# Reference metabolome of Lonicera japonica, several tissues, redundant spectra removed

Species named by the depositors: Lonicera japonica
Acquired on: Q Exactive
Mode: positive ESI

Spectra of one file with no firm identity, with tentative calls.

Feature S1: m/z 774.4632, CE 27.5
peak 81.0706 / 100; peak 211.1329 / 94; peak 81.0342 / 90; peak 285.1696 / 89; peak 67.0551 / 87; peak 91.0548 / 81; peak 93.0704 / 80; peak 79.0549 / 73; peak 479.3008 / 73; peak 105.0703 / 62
Fragments with one fitting formula: 105.0703 C8H9+, 93.0704 C7H9+, 91.0548 C7H7+, 81.0706 C6H9+, 79.0549 C6H7+.

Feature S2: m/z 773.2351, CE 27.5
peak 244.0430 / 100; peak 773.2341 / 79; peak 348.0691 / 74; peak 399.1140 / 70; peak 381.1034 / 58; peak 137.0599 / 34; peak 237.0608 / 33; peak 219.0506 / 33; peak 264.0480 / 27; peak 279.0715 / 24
No annotation.

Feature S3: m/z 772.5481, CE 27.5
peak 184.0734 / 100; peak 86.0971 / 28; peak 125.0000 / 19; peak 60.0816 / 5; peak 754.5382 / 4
Likely the lipid PC 34:3;O (C42H78NO9P, [M+H]+).
Peaks: 60.0816: C3H10N+; 86.0971: C5H12N+; 125.0000: C2H6O4P+; 184.0734: C5H15NO4P+; 754.5382: C42H77NO8P+ (H2O lost)

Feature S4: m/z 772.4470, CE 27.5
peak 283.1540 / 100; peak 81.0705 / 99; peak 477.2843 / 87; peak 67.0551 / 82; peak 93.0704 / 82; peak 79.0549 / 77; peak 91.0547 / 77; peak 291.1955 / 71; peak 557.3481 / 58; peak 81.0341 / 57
Fragments with one fitting formula: 93.0704 C7H9+, 91.0547 C7H7+, 81.0705 C6H9+, 81.0341 C5H5O+, 79.0549 C6H7+.

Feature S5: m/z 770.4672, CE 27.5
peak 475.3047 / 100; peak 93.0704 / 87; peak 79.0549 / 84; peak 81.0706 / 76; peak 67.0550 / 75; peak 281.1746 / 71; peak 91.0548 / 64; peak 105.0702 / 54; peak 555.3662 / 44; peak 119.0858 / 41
Fragments with one fitting formula: 119.0858 C9H11+, 105.0702 C8H9+, 93.0704 C7H9+, 91.0548 C7H7+, 79.0549 C6H7+.

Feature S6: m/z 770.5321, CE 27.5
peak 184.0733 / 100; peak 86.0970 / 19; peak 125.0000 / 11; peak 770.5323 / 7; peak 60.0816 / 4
A weak lead: PC 34:4;O, C42H76NO9P, [M+H]+.
Peaks: 60.0816: C3H10N+; 86.0970: C5H12N+; 125.0000: C2H6O4P+; 184.0733: C5H15NO4P+; 770.5323: C42H77NO9P+ precursor

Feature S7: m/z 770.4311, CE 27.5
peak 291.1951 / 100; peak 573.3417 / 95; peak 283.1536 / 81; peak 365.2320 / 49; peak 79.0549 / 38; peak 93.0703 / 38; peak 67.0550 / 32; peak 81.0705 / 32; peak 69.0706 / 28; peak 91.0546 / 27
C39H64NO14+; most likely C39H60O14 as [M+NH4]+. No structure assigned.
Peaks: 67.0550: C5H7+; 69.0706: C5H9+; 79.0549: C6H7+; 81.0705: C6H9+; 91.0546: C7H7+; 93.0703: C7H9+; 283.1536: C15H23O5+; 291.1951: C18H27O3+; 365.2320: C21H33O5+; 573.3417: C33H49O8+

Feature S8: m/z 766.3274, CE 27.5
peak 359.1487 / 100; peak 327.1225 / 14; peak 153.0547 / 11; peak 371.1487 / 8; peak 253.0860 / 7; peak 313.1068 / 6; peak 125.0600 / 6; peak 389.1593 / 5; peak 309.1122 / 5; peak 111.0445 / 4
C37H52NO16+; most likely C37H48O16 as [M+NH4]+. No structure assigned. Class: 2-arylbenzofuran flavonoids.
Peaks: 111.0445: C6H7O2+; 125.0600: C7H9O2+; 153.0547: C8H9O3+; 253.0860: C16H13O3+; 309.1122: C19H17O4+; 313.1068: C18H17O5+; 327.1225: C19H19O5+; 359.1487: C20H23O6+; 371.1487: C21H23O6+; 389.1593: C21H25O7+

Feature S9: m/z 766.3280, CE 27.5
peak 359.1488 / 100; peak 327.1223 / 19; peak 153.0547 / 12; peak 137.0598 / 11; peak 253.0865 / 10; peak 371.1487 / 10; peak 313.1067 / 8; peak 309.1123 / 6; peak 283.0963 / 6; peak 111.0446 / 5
C37H52NO16+; most likely C37H48O16 as [M+NH4]+. No structure assigned. Class: 2-arylbenzofuran flavonoids.
Peaks: 111.0446: C6H7O2+; 137.0598: C8H9O2+; 153.0547: C8H9O3+; 253.0865: C16H13O3+; 283.0963: C17H15O4+; 309.1123: C19H17O4+; 359.1488: C20H23O6+; 371.1487: C21H23O6+

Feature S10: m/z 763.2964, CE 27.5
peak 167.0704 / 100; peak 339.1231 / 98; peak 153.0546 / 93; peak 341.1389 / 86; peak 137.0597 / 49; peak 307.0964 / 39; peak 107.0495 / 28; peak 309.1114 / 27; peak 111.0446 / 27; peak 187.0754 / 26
Fragments with one fitting formula: 153.0546 C8H9O3+, 111.0446 C6H7O2+, 107.0495 C7H7O+.

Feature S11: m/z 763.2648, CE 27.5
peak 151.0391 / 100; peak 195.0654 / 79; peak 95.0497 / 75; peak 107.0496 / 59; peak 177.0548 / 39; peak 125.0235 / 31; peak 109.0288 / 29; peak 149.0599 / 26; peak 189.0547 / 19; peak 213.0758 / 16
Tentative composition C33H47O20+.
Peaks: 95.0497: C6H7O+; 107.0496: C7H7O+; 109.0288: C6H5O2+; 125.0235: C6H5O3+; 149.0599: C9H9O2+; 151.0391: C8H7O3+; 177.0548: C10H9O3+; 189.0547: C11H9O3+; 195.0654: C10H11O4+; 213.0758: C10H13O5+

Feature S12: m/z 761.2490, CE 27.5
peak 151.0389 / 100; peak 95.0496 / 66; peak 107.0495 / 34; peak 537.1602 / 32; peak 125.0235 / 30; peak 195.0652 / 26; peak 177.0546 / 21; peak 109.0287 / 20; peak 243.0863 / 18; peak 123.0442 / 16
Tentatively C=CC1C(OC2OC(COC3CC4C(=COC(OC5OC(CO)C(O)C(O)C5O)C4C=C)C(=O)O3)C(O)C(O)C2O)OC=C(C(=O)OC)C1CC(=O)O or a related isomer (C33H44O20, [M+H]+).
Peaks: 95.0496: C6H7O+; 107.0495: C7H7O+; 109.0287: C6H5O2+; 123.0442: C7H7O2+; 125.0235: C6H5O3+; 151.0389: C8H7O3+; 177.0546: C10H9O3+; 195.0652: C10H11O4+; 243.0863: C11H15O6+; 537.1602: C25H29O13+
Chance of each structure for C33H44O20 [M+H]+: C=CC1C(OC2OC(COC3CC4C(=COC(OC5OC(CO)C(O)C(O)C5O)C4C=C)C(=O)O3)C(O)C(O)C2O)OC=C(C(=O)OC)C1CC(=O)O (0.26); something else (0.74)

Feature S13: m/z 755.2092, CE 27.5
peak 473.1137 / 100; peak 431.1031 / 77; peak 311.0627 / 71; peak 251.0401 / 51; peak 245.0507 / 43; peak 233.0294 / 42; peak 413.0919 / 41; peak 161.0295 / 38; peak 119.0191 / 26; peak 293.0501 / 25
Neutral losses: C12H20O10 to 431.1031.

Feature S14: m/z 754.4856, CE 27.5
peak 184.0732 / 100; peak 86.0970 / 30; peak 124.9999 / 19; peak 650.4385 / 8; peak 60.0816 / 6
Ranked ion formulas (unconfirmed): C37H73NO12P+ 0.40; C42H69NNaO9+ 0.24. Fragments with one fitting formula: 86.0970 C5H12N+.

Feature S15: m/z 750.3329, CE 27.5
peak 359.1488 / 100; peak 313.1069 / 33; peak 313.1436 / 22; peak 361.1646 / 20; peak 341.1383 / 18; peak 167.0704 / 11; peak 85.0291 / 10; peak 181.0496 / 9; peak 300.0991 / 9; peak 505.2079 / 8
Ranked ion formulas (unconfirmed): C37H52NO15+ 0.52. Assuming C37H52NO15+: assigned ions: 505.2079 C26H33O10+, 361.1646 C20H25O6+, 359.1488 C20H23O6+, 341.1383 C20H21O5+, 313.1436 C19H21O4+, 313.1069 C18H17O5+, 181.0496 C9H9O4+, 167.0704 C9H11O3+, 85.0291 C4H5O2+.

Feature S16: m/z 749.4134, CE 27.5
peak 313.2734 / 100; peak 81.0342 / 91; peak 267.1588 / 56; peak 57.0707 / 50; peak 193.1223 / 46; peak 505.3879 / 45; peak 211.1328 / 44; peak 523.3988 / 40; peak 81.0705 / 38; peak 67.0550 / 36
Fragments with one fitting formula: 81.0705 C6H9+, 81.0342 C5H5O+.

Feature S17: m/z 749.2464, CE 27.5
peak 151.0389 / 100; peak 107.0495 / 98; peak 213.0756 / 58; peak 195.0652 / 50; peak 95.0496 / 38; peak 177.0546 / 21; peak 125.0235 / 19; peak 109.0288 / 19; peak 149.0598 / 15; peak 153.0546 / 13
Tentative composition C32H45O20+.
Peaks: 95.0496: C6H7O+; 107.0495: C7H7O+; 109.0288: C6H5O2+; 125.0235: C6H5O3+; 149.0598: C9H9O2+; 151.0389: C8H7O3+; 153.0546: C8H9O3+; 177.0546: C10H9O3+; 195.0652: C10H11O4+; 213.0756: C10H13O5+
Chance of each structure for C16H22O10 [2M+H]+: Secologanate, C=CC1C(OC2OC(CO)C(O)C(O)C2O)OC=C(C(=O)O)C1CC=O (0.14); Secologanic acid, C=CC1C(OC2OC(CO)C(O)C(O)C2O)OC=C2C(=O)OC(O)CC21 (0.10); something else (0.76)

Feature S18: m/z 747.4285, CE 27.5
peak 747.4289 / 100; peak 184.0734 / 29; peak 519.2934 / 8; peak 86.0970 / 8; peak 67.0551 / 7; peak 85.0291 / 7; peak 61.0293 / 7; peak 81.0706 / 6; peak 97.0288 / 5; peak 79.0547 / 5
Fragments with one fitting formula: 97.0288 C5H5O2+, 86.0970 C5H12N+, 85.0291 C4H5O2+, 79.0547 C6H7+.

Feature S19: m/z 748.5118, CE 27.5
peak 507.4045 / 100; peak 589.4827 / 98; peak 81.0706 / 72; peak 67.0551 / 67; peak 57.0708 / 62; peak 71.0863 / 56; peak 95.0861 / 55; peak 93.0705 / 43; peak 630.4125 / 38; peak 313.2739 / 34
Tentative composition C39H75NO10P+. Class: Glycerophospholipids.
Peaks: 57.0708: C4H9+; 67.0551: C5H7+; 71.0863: C5H11+; 81.0706: C6H9+; 93.0705: C7H9+; 95.0861: C7H11+; 313.2739: C19H37O3+; 507.4045: C31H55O5+; 589.4827: C37H65O5+; 630.4125: C33H61NO8P+

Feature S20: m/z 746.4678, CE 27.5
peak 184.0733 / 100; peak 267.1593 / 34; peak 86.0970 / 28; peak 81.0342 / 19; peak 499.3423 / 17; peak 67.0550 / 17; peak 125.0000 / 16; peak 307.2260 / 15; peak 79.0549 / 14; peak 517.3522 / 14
Fragments with one fitting formula: 86.0970 C5H12N+, 79.0549 C6H7+.

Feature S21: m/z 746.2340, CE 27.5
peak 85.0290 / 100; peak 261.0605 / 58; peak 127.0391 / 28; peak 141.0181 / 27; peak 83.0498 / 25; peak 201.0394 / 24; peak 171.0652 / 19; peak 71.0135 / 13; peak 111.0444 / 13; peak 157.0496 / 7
C28H44NO22+; most likely C28H40O22 as [M+NH4]+. No structure assigned.
Peaks: 71.0135: C3H3O2+; 83.0498: C5H7O+; 85.0290: C4H5O2+; 111.0444: C6H7O2+; 127.0391: C6H7O3+; 141.0181: C6H5O4+; 157.0496: C7H9O4+; 171.0652: C8H11O4+; 201.0394: C8H9O6+; 261.0605: C10H13O8+

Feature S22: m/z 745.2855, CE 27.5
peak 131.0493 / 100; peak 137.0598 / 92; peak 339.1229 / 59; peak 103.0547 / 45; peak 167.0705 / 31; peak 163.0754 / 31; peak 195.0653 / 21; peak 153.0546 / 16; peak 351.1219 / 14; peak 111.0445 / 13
Ranked ion formulas (unconfirmed): C41H45O13+ 0.73. The first would be C41H44O13 as [M+H]+. Assuming C41H45O13+: peaks explained: 339.1229 C20H19O5+, 195.0653 C10H11O4+, 167.0705 C9H11O3+, 163.0754 C10H11O2+, 153.0546 C8H9O3+, 137.0598 C8H9O2+, 131.0493 C9H7O+, 111.0445 C6H7O2+, 103.0547 C8H7+.

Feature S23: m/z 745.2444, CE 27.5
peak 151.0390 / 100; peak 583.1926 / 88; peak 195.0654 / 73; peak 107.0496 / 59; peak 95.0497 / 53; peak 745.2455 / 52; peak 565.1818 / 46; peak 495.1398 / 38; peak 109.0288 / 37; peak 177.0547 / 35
Ranked ion formulas (unconfirmed): C35H41N2O16+ 0.21. Neutral losses: C6H10O5 to 583.1926, C6H12O6 to 565.1818. Fragments with one fitting formula: 109.0288 C6H5O2+, 107.0496 C7H7O+, 95.0497 C6H7O+.

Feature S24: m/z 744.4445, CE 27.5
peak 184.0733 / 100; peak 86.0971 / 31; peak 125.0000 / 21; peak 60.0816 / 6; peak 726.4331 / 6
Ranked ion formulas (unconfirmed): C43H63NNaO8+ 0.33. Fragments with one fitting formula: 86.0971 C5H12N+.

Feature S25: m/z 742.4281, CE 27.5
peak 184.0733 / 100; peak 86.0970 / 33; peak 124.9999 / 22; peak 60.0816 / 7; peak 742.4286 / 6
Ranked ion formulas (unconfirmed): C38H65NO11P+ 0.18. Fragments with one fitting formula: 86.0970 C5H12N+.

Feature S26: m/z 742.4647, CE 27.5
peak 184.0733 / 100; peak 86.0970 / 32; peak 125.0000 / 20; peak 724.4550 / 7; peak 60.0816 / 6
Ranked ion formulas (unconfirmed): C39H69NO10P+ 0.86. The first would be C39H68NO10P as [M+H]+. Assuming C39H69NO10P+: peaks explained: 724.4550 C39H67NO9P+, 184.0733 C5H15NO4P+, 125.0000 C2H6O4P+, 86.0970 C5H12N+, 60.0816 C3H10N+.

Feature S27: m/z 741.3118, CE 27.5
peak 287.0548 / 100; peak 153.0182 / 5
Ranked ion formulas (unconfirmed): C39H49O14+ 0.79. The first would be C39H48O14 as [M+H]+. Assuming C39H49O14+: assigned ions: 287.0548 C15H11O6+, 153.0182 C7H5O4+.

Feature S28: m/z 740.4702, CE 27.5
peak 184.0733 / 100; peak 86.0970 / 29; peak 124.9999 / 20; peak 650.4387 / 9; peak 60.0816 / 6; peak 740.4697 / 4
Ranked ion formulas (unconfirmed): C36H71NO12P+ 0.45; C41H67NNaO9+ 0.30. Fragments with one fitting formula: 86.0970 C5H12N+.

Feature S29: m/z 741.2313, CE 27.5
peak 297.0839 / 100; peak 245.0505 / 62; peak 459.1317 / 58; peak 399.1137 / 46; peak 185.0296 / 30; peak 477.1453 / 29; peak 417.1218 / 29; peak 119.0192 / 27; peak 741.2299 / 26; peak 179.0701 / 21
No confident match or formula.

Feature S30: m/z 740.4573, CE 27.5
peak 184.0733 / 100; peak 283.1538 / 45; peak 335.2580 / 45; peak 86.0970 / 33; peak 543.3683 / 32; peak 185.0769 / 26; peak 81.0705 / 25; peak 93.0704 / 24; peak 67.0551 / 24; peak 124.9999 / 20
Fragments with one fitting formula: 93.0704 C7H9+, 86.0970 C5H12N+, 81.0705 C6H9+.
